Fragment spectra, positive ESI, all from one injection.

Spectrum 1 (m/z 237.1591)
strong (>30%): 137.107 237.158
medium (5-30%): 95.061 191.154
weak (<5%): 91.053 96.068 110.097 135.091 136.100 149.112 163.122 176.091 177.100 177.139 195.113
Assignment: Ion formula probably C13H21N2O2+. Retention 346 s.
Candidates for C13H20N2O2 [M+H]+, with the chance of each: CCCC(C(=O)O)n1c(C)nc2c1CCCC2 0.06; Cc1nc2c(n1C(C(=O)O)C(C)C)CCCC2 0.04; other 0.90
Assigned peaks: 95.061 C5H7N2+; 137.107 C8H13N2+; 191.154 C12H19N2+; 237.158 C13H21N2O2+ (precursor)

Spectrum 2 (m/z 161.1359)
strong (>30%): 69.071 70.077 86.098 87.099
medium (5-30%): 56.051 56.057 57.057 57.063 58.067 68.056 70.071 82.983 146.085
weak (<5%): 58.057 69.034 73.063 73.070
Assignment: Ion formula C8H18NO2+; adduct and structure open. What was isolated is the M+1 isotope of that ion. Retention 336 s.

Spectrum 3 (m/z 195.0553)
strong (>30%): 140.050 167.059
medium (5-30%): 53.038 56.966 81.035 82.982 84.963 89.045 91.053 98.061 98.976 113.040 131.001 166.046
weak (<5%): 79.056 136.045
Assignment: Ion formula probably C12H7N2O+. Retention 341 s.

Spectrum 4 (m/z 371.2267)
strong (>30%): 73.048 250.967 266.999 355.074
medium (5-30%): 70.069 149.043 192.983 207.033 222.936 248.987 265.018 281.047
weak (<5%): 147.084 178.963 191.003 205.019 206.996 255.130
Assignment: Reads as siloxane background ion. Retention 341 s.

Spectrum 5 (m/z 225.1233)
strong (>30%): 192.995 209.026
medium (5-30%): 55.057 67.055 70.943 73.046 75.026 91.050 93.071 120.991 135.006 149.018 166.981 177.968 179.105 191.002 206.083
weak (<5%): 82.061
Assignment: Ion formula C11H17N2O3+; adduct and structure open. This ion alone may not settle the call. Much of the strong signal is not assigned to this ion. Retention 345 s.

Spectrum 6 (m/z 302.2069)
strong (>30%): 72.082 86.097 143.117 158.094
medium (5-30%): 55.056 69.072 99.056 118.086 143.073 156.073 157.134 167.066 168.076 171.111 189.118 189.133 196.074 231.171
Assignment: Ion formula probably C14H28N3O4+. The call may need more than this one scan. Retention 335 s.
Assigned peaks: 86.097 C5H12N+; 99.056 C4H7N2O+; 118.086 C5H12NO2+; 143.073 C10H9N+•; 143.117 C7H15N2O+; 157.134 C8H17N2O+; 231.171 C11H23N2O3+

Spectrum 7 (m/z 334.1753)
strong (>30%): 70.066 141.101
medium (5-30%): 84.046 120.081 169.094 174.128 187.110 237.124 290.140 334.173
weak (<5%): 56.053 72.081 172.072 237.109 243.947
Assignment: [M+H]+ of C17H23N3O4; a weak lead is Pro-Ala-Phe, CC(NC(=O)C1CCCN1)C(=O)NC(Cc1ccccc1)C(=O)O or something close to it. Class: Polypeptides. Retention 340 s.
Candidates for C17H23N3O4 [M+H]+, with the chance of each: Pro-Ala-Phe, CC(NC(=O)C1CCCN1)C(=O)NC(Cc1ccccc1)C(=O)O 0.65; Ala-Pro-Phe, CC(N)C(=O)N1CCCC1C(=O)NC(Cc1ccccc1)C(=O)O 0.04; other 0.31
Assigned peaks: 70.066 C4H8N+; 120.081 C8H10N+; 174.128 C12H16N+; 237.124 C12H17N2O3+; 290.140 C16H20NO4+

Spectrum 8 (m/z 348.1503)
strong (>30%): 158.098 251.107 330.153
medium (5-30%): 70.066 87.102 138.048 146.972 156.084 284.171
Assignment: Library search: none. No confident formula. By mass alone: 158.098 C11H12N+, 70.066 C4H8N+. Retention 334 s.

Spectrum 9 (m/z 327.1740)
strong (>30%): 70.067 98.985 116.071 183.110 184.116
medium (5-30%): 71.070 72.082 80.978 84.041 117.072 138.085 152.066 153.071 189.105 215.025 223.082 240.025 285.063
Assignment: Ion formula probably C15H24N3O5+. What was isolated is the M+1 isotope of that ion. Retention 338 s.

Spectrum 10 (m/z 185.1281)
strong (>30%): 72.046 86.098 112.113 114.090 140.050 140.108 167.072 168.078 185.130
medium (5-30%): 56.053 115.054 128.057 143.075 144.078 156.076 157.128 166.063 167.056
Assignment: C9H17N2O2+; most likely C9H16N2O2 as [M+H]+. No structure assigned. Retention 337 s.

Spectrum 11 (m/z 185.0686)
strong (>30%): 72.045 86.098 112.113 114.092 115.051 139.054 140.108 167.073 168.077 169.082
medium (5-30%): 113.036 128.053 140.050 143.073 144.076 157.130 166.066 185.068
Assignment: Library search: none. No confident formula. By mass alone: 72.045 C3H6NO+. Retention 336 s.

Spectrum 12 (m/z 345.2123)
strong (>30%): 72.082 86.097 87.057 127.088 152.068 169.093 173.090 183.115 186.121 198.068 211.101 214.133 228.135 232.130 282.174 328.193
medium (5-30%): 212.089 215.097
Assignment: Ion formula probably C15H29N4O5+. Retention 340 s.
Candidates for C15H28N4O5 [M+H]+, with the chance of each: Val-Asn-Ile, CCC(C)C(NC(=O)C(CC(N)=O)NC(=O)C(N)C(C)C)C(=O)O 0.14; Ile-Asn-Val, CCC(C)C(N)C(=O)NC(CC(N)=O)C(=O)NC(C(=O)O)C(C)C 0.07; Leu-Asn-Val, CC(C)CC(N)C(=O)NC(CC(N)=O)C(=O)NC(C(=O)O)C(C)C 0.05; other 0.74
Assigned peaks: 86.097 C5H12N+; 127.088 C6H11N2O+; 211.101 C14H13NO+•; 214.133 C13H16N3+; 228.135 C10H18N3O3+; 232.130 C9H18N3O4+

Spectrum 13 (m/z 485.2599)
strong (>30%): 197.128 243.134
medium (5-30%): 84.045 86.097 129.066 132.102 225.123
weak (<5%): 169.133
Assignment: Ion formula probably C22H37N4O8+. Class: Carboxylic acids and derivatives. Retention 345 s.
Assigned peaks: 84.045 C4H6NO+; 86.097 C5H12N+; 129.066 C5H9N2O2+; 132.102 C6H14NO2+; 197.128 C10H17N2O2+; 225.123 C11H17N2O3+; 243.134 C11H19N2O4+

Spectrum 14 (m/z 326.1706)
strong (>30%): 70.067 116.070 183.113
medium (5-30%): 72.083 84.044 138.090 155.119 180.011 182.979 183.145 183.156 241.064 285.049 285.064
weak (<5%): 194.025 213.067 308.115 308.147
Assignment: Ion formula probably C15H24N3O5+. A better scan would help confirm this. Retention 337 s.
Assigned peaks: 84.044 C4H6NO+; 116.070 C5H10NO2+; 183.113 C9H15N2O2+

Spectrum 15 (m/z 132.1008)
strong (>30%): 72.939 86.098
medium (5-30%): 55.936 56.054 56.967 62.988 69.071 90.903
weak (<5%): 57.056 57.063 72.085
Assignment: Ion formula C6H14NO2+; adduct and structure open. Possibly formed in the source. Much of the strong signal is not assigned to this ion. Retention 341 s.

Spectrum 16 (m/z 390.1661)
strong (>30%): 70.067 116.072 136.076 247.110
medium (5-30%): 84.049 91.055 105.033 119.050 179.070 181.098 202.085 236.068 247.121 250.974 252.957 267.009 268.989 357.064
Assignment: [M+H]+ of C19H23N3O6; a weak lead is O=C1CCC(C(=O)NC(Cc2ccc(O)cc2)C(=O)N2CCCC2C(=O)O)N1 or something close to it. Retention 338 s.
Candidates, with the chance of each: O=C1CCC(C(=O)NC(Cc2ccc(O)cc2)C(=O)N2CCCC2C(=O)O)N1 as [M+H]+ 0.37; Glu-Tyr-Pro, NC(CCC(=O)O)C(=O)NC(Cc1ccc(O)cc1)C(=O)N1CCCC1C(=O)O as [M+H-H2O]+ 0.22; other 0.41
Assigned peaks: 91.055 C7H7+; 105.033 C7H5O+; 116.072 C5H10NO2+; 119.050 C8H7O+; 136.076 C8H10NO+; 181.098 C9H13N2O2+; 202.085 C12H12NO2+; 236.068 C10H10N3O4+; 247.110 C13H15N2O3+

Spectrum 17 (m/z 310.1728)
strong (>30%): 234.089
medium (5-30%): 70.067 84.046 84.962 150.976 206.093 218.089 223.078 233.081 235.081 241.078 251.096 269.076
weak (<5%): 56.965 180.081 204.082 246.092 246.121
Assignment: Ion formula C13H25N3NaO4+; adduct and structure open. This ion alone may not settle the call. Much of the strong signal is not assigned to this ion. Retention 339 s.

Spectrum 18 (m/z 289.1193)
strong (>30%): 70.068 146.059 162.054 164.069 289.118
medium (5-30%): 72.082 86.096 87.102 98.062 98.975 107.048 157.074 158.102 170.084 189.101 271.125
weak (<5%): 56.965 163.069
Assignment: Ion formula probably C15H17N2O4+. A better scan would help confirm this. Retention 334 s.

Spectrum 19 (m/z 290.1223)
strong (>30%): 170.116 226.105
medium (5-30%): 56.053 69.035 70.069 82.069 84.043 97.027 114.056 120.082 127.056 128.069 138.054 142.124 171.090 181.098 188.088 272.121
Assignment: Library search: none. No confident formula. Precursor loses C6H10O5 to 128.069. By mass alone: 120.082 C8H10N+. Retention 342 s.

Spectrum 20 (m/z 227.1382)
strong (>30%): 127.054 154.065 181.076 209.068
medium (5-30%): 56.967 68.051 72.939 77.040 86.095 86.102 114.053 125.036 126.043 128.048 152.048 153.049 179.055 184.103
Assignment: Ion formula probably C11H19N2O3+. The call may need more than this one scan. Much of the strong signal is not assigned to this ion. Retention 342 s.

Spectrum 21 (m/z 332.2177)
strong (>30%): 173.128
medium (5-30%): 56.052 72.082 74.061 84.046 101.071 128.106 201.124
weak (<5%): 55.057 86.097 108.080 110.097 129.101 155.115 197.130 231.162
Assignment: C15H30N3O5+; most likely C15H29N3O5 as [M+H]+. No structure assigned. Retention 344 s.
Candidates for C15H29N3O5 [M+H]+, with the chance of each: Thr-Val-Leu, CC(C)CC(NC(=O)C(NC(=O)C(N)C(C)O)C(C)C)C(=O)O 0.20; Thr-Val-Ile, CCC(C)C(NC(=O)C(NC(=O)C(N)C(C)O)C(C)C)C(=O)O 0.14; other 0.66
Assigned peaks: 74.061 C3H8NO+; 101.071 C4H9N2O+; 128.106 C7H14NO+; 173.128 C8H17N2O2+; 201.124 C9H17N2O3+

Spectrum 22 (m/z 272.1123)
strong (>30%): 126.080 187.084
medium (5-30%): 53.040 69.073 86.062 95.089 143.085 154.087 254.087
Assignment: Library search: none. No confident formula. By mass alone: 154.087 C8H12NO2+, 53.040 C4H5+. Retention 335 s.

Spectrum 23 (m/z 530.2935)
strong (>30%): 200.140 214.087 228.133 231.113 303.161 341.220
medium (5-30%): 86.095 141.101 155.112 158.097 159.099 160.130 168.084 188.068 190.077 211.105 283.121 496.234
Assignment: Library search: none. No confident formula. By mass alone: 158.097 C11H12N+. Retention 334 s.

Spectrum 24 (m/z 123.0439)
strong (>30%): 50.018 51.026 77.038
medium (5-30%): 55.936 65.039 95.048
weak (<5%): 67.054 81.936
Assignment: C7H7O2+; most likely C7H6O2 as [M+H]+. No structure assigned. Retention 335 s.

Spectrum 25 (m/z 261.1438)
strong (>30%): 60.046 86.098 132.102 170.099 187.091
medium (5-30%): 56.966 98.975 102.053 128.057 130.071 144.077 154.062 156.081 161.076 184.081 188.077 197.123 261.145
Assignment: C11H21N2O5+; most likely C11H20N2O5 as [M+H]+. No structure assigned. Much of the strong signal is not assigned to this ion. Retention 338 s.

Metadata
Source given for the study: vinegar
Mass spectrometer: Agilent 5977B,  TripleTOF5600
Material: commercial vinegar
Data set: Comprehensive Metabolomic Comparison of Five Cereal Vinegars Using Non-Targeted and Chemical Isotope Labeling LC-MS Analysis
